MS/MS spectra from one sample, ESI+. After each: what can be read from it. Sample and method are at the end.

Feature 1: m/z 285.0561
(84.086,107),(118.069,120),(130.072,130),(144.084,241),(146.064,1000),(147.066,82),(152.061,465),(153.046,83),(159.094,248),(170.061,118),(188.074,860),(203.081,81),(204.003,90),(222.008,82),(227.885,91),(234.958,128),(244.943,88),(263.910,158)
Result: Composition C11H13N2O5S+; not identified further. Retention 61 s.

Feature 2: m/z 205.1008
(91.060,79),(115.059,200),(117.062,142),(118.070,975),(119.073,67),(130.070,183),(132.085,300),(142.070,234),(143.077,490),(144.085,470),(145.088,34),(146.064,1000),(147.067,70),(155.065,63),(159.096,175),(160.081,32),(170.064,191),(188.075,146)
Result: Ion C11H13N2O2+, likely [M+H]+ of C11H12N2O2; structure open. Some main peaks are unassigned, so the spectrum may be mixed. Retention 94 s.

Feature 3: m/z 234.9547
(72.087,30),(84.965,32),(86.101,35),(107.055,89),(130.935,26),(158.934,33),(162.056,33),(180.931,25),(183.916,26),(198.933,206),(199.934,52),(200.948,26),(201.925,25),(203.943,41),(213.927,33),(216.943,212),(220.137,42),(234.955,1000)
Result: Reads as inorganic or metal-containing ion. This scan alone may not settle the call. Retention 80 s.

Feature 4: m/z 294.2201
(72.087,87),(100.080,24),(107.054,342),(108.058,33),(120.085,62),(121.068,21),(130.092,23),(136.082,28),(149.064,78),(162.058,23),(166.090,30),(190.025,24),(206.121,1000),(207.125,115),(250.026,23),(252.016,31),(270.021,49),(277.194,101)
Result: Ion formula probably C16H28N3O2+. This scan alone may not settle the call. Some main peaks are unassigned, so the spectrum may be mixed. Retention 52 s.

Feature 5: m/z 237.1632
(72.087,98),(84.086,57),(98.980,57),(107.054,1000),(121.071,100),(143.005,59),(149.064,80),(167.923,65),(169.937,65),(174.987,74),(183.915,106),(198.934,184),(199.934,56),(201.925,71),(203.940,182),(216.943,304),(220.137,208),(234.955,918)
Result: Ion formula probably C13H21N2O2+. The call may need more than this one scan. Some main peaks are unassigned, so the spectrum may be mixed. Retention 83 s.

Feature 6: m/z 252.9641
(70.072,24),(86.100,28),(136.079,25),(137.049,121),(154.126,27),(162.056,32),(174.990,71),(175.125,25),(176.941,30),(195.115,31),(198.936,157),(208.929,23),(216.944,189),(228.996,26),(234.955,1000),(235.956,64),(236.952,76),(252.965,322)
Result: Reads as inorganic or metal-containing ion. Retention 60 s.

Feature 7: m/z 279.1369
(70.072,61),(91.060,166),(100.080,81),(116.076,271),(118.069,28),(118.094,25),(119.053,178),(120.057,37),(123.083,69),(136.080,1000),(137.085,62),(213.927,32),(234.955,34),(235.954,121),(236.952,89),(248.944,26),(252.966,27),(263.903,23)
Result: Ion formula probably C14H19N2O4+. This scan alone may not settle the call. Some main peaks are unassigned, so the spectrum may be mixed. Retention 95 s.

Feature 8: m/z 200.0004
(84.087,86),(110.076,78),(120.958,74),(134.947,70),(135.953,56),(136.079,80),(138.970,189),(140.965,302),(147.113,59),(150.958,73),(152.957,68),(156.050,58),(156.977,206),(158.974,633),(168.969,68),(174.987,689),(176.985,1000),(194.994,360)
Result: Reads as inorganic or metal-containing ion. Retention 56 s.

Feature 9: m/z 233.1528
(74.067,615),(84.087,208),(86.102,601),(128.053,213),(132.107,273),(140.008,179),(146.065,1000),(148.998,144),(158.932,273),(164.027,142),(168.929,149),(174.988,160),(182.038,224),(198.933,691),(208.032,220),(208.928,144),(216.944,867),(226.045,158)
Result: Composition C10H21N2O4+; not identified further. This scan alone may not settle the call. Some main peaks are unassigned, so the spectrum may be mixed. Retention 63 s.

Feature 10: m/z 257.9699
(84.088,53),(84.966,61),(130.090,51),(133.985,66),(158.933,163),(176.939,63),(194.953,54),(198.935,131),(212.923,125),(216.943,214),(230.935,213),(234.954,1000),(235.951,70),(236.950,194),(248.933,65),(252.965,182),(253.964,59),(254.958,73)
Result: Reads as inorganic or metal-containing ion. Retention 85 s.

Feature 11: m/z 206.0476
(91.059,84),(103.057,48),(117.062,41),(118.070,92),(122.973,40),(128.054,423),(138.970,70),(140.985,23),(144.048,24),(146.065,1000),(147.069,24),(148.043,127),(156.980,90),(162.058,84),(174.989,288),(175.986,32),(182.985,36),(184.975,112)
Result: Tentative formulas, best first: C7H12NO4S+, score 0.28. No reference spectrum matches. Retention 75 s.

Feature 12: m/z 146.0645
(77.043,106) C3H9S+ (loss of C3H3NO),(89.044,127),(91.059,371) C4H11S+ (loss of C2HNO),(92.065,50),(95.055,93),(102.050,55),(103.056,64),(105.049,282),(107.054,108) C4H11OS+ (loss of C2HN),(116.054,106) C5H10NS+ (loss of CH2O),(117.063,218),(118.067,137),(128.054,1000) C6H10NS+ (loss of H2O),(129.050,314),(130.043,62),(133.984,101),(142.989,144),(146.064,441) precursor
Result: Ion C6H12NOS+, likely [M+H]+ of C6H11NOS; structure open. This scan alone may not settle the call. Retention 71 s.

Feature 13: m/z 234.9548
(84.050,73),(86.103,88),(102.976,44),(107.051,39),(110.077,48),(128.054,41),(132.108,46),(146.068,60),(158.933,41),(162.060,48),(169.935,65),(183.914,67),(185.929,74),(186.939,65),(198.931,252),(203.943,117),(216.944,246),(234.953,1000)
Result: Reads as inorganic or metal-containing ion. This scan alone may not settle the call. Retention 55 s.

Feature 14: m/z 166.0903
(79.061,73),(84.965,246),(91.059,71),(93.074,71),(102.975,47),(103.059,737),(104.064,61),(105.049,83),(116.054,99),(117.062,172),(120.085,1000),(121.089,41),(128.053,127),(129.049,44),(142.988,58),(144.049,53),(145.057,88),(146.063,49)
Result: Neutral losses: CH2O2 to 120.085. Tentative formulas, best first: C6H16NO2S+, score 0.62. The first would be C6H15NO2S as [M+H]+. Under C6H16NO2S+: peaks explained: 120.085 C5H14NS+, 116.054 C5H10NS+, 103.059 C5H11S+, 91.059 C4H11S+. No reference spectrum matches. Retention 74 s.

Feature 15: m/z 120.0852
(77.044,338),(78.048,26),(91.059,499) C4H11S+ (loss of CH3N),(92.063,36),(93.075,39),(95.054,240),(96.057,21),(102.051,62),(103.059,1000) C5H11S+ (loss of NH3),(104.062,143),(105.049,747),(106.052,65),(118.070,98),(120.085,168) precursor
Result: Ion formula probably C5H14NS+. The call may need more than this one scan. Retention 50 s.

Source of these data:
Species: Mus musculus
Acquired on: impact
Sample metadata: infection phase: post; time: day 21 post-infection; health: healthy; extract: 50% methanol; treatment: uninfected control; method: LC-MS C18 positive ESI, maXis Impact; latitude and longitude as deposited: 32.84 N, 117.26 W; material: feces
